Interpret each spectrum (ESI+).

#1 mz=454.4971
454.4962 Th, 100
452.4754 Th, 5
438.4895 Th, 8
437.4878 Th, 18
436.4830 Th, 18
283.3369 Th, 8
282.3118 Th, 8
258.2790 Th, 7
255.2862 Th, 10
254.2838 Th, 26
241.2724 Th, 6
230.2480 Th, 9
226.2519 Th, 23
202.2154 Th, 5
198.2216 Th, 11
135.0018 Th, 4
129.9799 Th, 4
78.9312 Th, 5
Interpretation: Ion formula probably C30H64NO+. Elutes at 13.0 min.

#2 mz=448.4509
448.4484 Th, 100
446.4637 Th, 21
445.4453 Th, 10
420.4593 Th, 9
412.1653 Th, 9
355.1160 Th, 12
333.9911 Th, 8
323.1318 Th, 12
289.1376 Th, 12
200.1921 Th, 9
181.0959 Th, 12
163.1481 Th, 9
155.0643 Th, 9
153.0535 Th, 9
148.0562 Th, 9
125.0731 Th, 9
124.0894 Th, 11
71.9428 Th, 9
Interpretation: Fragments with one fitting formula: 163.1481 C12H19+. Elutes at 12.8 min.

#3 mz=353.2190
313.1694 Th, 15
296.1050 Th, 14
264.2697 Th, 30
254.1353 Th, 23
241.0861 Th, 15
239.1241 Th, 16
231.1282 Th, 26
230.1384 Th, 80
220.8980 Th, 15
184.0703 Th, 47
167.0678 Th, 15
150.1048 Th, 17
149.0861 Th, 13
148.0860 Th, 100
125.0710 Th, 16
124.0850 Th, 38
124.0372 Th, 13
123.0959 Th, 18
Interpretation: Fragments with one fitting formula: 148.0860 C8H10N3+. Elutes at 13.2 min.

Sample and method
Source given for the study: Pseudomonas aeruginosa group
Instrument: maXis
Material: sputum (uncultured)
Dataset: WinCF pH Experiments
Tags: cystic fibrosis
